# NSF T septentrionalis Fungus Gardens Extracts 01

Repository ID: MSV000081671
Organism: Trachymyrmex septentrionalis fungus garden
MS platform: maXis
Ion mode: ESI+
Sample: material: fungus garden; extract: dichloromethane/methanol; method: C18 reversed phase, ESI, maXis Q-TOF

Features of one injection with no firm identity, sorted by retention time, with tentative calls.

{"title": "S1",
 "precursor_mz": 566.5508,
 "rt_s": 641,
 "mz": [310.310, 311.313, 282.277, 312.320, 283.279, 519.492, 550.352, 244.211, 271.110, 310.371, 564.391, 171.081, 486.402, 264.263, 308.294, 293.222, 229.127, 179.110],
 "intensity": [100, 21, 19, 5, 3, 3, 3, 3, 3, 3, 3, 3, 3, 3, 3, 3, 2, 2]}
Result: Tentatively the lipid Cer 36:1;O2 (C36H71NO3, [M+H]+). This scan alone may not settle the call.

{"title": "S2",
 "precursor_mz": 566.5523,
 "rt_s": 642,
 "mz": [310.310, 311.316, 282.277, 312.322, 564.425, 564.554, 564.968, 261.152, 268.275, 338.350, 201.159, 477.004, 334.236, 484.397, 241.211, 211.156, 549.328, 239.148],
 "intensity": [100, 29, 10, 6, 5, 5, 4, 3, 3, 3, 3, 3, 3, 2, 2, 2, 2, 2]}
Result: Tentatively the lipid Cer 36:1;O2 (C36H71NO3, [M+H]+). This scan alone may not settle the call.

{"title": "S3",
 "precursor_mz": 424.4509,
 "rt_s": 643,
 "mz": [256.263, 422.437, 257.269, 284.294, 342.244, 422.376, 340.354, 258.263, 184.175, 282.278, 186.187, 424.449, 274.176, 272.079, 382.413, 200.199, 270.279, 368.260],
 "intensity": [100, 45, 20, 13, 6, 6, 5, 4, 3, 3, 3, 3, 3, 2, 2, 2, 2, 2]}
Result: Tentatively N-dodecylhexadecanamide, CCCCCCCCCCCCCCCC(=O)NCCCCCCCCCCCC or a related isomer (C28H57NO, [M+H]+). This scan alone may not settle the call.
Chance of each structure for C28H57NO [M+H]+: N-dodecylhexadecanamide, CCCCCCCCCCCCCCCC(=O)NCCCCCCCCCCCC (0.66) | other (0.34)

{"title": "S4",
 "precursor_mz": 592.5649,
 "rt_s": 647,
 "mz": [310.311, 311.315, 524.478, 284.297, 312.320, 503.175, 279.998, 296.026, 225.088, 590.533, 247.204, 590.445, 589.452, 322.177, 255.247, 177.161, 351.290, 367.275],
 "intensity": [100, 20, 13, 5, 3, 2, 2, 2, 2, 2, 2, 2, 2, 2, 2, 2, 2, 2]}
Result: Likely the lipid Cer 38:2;O2 (C38H73NO3, [M+H]+).

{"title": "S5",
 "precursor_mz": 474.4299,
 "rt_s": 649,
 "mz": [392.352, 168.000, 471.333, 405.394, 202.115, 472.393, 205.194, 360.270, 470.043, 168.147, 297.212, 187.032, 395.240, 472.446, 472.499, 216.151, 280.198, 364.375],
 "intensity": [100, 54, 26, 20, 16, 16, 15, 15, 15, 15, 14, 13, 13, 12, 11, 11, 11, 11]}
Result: Best ion formula, uncertain: C31H56NO2+. Much of the strong signal is not assigned to this ion.

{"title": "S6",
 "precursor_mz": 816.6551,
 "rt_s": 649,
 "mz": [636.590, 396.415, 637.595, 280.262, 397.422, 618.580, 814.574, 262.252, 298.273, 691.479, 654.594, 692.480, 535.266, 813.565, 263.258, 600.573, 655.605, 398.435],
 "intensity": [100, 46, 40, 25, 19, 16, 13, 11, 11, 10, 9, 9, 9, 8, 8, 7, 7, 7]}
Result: Main product ions: 636.590 C40H78NO4+, 618.580 C40H76NO3+, 280.262 C18H34NO+, 262.252 C18H32N+. Ion C46H90NO10+, likely [M+H]+ of C46H89NO10; structure open. Likely class: Sphingolipids.

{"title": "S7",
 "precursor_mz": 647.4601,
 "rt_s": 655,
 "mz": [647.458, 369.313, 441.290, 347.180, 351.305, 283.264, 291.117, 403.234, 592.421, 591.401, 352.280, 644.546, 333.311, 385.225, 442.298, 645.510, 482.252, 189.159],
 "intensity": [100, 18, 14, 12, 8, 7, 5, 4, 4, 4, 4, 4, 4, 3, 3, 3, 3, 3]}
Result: Peaks explained: 351.305 C26H39+, 347.180 C27H23+, 291.117 C23H15+. Best ion formula, uncertain: C42H64O3P+.

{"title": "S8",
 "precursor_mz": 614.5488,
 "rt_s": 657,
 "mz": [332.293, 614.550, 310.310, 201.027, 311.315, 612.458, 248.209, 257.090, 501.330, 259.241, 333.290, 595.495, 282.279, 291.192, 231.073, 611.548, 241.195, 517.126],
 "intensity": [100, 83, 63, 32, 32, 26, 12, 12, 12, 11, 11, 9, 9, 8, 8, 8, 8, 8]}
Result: Best ion formula, uncertain: C38H73NNaO3+. This ion alone may not settle the call.
